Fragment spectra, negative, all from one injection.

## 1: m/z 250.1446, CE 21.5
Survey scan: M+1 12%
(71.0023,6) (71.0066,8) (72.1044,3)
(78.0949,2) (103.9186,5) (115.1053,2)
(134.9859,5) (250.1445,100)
Likely inorganic or metal-containing ion. A better scan would help confirm this. Confidence 0.78. Observed at 24.3 min.

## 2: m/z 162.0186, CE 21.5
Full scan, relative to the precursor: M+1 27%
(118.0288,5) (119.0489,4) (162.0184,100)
Likely inorganic or metal-containing ion. A better scan would help confirm this. Confidence 0.78. Observed at 24.3 min.

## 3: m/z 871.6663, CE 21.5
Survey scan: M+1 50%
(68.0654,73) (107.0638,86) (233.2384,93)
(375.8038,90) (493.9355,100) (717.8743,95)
Ion formula probably C53H91O9-. A better scan would help confirm this. Much of the strong signal is not assigned to this ion. Observed at 24.3 min.

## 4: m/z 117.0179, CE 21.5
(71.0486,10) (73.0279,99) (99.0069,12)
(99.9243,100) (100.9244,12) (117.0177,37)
Likely inorganic or metal-containing ion. Confidence 0.80. The spectrum may be mixed. Observed at 24.3 min.

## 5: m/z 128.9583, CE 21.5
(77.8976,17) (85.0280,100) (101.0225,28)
Likely inorganic or metal-containing ion. A better scan would help confirm this. Confidence 0.78. The spectrum may be mixed. Observed at 24.3 min.

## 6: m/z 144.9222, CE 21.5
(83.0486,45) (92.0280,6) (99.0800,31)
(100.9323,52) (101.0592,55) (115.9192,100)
Likely inorganic or metal-containing ion. Confidence 0.80. The spectrum may be mixed. Observed at 24.3 min.

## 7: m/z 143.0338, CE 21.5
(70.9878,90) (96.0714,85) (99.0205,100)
Likely inorganic or metal-containing ion. A better scan would help confirm this. Confidence 0.78. The spectrum may be mixed. Observed at 24.3 min.

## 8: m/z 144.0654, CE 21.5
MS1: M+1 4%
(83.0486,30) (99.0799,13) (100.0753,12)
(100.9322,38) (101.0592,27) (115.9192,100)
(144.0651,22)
Likely inorganic or metal-containing ion. Confidence 0.80. Observed at 24.3 min.

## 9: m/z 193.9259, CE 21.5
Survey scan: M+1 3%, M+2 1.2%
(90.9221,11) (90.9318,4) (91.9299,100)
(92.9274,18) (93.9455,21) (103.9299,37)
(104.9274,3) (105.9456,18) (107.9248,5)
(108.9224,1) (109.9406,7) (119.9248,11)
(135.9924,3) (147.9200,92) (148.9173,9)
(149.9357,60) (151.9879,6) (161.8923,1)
Likely inorganic or metal-containing ion. Confidence 0.80. Observed at 24.3 min.

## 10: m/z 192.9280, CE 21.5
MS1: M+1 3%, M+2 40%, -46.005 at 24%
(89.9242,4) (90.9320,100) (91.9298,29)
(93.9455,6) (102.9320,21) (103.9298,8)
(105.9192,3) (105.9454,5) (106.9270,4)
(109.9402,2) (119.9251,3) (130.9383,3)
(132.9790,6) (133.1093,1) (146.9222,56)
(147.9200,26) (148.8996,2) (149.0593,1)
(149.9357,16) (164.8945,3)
Likely inorganic or metal-containing ion. Confidence 0.80. Observed at 24.3 min.

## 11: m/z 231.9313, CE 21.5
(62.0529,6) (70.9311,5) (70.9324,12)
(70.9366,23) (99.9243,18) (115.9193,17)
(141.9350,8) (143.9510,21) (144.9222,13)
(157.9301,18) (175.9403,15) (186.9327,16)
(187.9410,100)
Likely inorganic or metal-containing ion. Confidence 0.80. Observed at 24.3 min.

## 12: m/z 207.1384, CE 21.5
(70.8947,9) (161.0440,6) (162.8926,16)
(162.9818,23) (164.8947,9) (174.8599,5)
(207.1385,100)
Likely inorganic or metal-containing ion. Confidence 0.80. The spectrum may be mixed. Observed at 24.3 min.

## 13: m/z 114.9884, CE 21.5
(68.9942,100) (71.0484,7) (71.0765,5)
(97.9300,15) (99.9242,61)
Likely inorganic or metal-containing ion. A better scan would help confirm this. Confidence 0.78. The spectrum may be mixed. Observed at 24.3 min.

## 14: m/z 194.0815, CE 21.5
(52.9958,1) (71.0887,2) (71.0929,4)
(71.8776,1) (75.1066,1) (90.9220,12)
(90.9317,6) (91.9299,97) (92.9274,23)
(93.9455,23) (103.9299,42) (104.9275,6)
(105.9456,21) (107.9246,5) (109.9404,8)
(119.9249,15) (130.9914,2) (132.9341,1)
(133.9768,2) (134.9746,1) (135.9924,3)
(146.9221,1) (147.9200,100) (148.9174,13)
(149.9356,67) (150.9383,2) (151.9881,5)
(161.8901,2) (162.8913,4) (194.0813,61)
Likely inorganic or metal-containing ion. Confidence 0.80. The spectrum may be mixed. Observed at 24.3 min.

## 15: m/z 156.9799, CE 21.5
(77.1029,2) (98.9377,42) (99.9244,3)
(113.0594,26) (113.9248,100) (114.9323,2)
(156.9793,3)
Likely inorganic or metal-containing ion. Confidence 0.80. The spectrum may be mixed. Observed at 24.3 min.

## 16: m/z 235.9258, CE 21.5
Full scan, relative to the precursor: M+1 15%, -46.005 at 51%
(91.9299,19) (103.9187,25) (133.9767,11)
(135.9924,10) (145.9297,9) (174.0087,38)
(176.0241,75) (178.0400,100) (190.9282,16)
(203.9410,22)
Likely inorganic or metal-containing ion. Confidence 0.80. Observed at 24.3 min.

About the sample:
Organism or sample type: Solanum lycopersicum
Acquired on: Thermo Q Exactive Plus Orbitrap
Strain: Moneymaker
Method: C30 reversed phase, negative mode
Treatment: hypoxia (48 h waterlogging)
Material: roots
Extract: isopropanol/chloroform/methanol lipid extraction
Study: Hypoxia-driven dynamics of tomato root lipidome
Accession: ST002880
